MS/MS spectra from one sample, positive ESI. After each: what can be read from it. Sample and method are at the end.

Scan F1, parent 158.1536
peak 46.0290 268 CH4NO+; peak 54.0051 35; peak 57.0689 198 C4H9+; peak 98.0612 26; peak 100.0761 55 C5H10NO+ (C4H10 lost); peak 101.0599 24; peak 102.0914 944 C5H12NO+ (C4H8 lost); peak 103.0935 55; peak 114.0958 43; peak 116.1077 19; peak 117.9203 26; peak 122.0689 22; peak 133.9624 36; peak 143.9536 27; peak 158.1538 999 C9H20NO+ precursor
Assignment: Ion C9H20NO+, likely [M+H]+ of C9H19NO; structure open. This scan alone may not settle the call. Elutes at 21.7 min.

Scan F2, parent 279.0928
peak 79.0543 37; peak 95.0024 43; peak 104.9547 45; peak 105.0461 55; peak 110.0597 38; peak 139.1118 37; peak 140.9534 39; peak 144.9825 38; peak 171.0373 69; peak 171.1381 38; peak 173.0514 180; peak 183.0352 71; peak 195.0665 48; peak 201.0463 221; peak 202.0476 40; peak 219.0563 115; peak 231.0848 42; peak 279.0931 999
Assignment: Likely Triphenylphosphine oxide, O=P(c1ccccc1)(c1ccccc1)c1ccccc1 (C18H15OP, [M+H]+). Elutes at 21.7 min.

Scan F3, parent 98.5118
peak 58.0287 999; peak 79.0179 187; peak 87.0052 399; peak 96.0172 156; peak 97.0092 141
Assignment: No confident formula. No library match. Elutes at 21.7 min.

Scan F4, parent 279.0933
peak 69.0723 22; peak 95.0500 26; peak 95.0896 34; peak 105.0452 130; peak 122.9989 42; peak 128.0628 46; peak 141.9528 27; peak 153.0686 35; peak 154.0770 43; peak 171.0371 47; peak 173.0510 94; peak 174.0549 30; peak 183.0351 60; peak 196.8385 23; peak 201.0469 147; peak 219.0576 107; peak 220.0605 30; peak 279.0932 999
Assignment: Best structure, with high confidence: Triphenylphosphine oxide, O=P(c1ccccc1)(c1ccccc1)c1ccccc1 (C18H15OP, [M+H]+). Elutes at 21.7 min.

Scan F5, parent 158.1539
peak 46.0284 256 CH4NO+; peak 57.0699 43 C4H9+; peak 100.0775 51; peak 102.0920 876 C5H12NO+ (C4H8 lost); peak 103.0954 49; peak 112.0864 31; peak 113.0616 43; peak 115.9620 42; peak 116.9724 32; peak 118.9434 72; peak 120.9487 37; peak 130.0643 39; peak 141.0692 63; peak 142.0891 45; peak 143.1151 69; peak 154.0097 39; peak 154.9075 37; peak 158.1542 999 C9H20NO+ precursor
Assignment: Ion C9H20NO+, likely [M+H]+ of C9H19NO; structure open. This scan alone may not settle the call. Elutes at 21.8 min.

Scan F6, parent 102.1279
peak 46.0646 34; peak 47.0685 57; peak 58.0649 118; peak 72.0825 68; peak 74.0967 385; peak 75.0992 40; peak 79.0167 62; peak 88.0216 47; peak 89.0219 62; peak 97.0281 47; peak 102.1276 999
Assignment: Neutral losses: C2H4 to 74.0967. By mass alone: 74.0967 C4H12N+, 58.0649 C3H8N+, 46.0646 C2H8N+. No confident formula. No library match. Elutes at 21.8 min.

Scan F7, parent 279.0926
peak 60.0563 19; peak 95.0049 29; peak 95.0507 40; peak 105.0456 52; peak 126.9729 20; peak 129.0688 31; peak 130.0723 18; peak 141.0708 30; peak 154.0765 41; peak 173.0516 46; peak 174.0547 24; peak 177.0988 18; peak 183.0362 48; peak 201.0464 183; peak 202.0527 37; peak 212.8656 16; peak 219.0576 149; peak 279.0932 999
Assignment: Best structure, with high confidence: Triphenylphosphine oxide, O=P(c1ccccc1)(c1ccccc1)c1ccccc1 (C18H15OP, [M+H]+). Elutes at 21.8 min.

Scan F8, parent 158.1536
peak 46.0291 130 CH4NO+; peak 57.0725 67; peak 58.0743 91; peak 88.0760 81 C4H10NO+ (C5H10 lost); peak 93.0710 57; peak 95.0857 73 C7H11+ (C2H9NO lost); peak 98.8977 55; peak 100.0770 93; peak 102.0911 999 C5H12NO+ (C4H8 lost); peak 102.1271 61 C6H16N+ (C3H4O lost); peak 103.0384 61; peak 103.0948 182; peak 105.0454 65; peak 115.0536 257; peak 116.1077 55 C6H14NO+ (C3H6 lost); peak 130.0639 85; peak 132.9947 87; peak 158.1543 861 C9H20NO+ precursor
Assignment: Ion C9H20NO+, likely [M+H]+ of C9H19NO; structure open. Elutes at 21.8 min.

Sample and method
Species: Stereospermum acuminatissimum
Study design: Dereplication of iridoid-type compounds in an extract of Stereospermum acuminatissimum using GNPS molecular networking.
Project: extraction of irridoids from stereospermum genus.
Keywords: iridoids
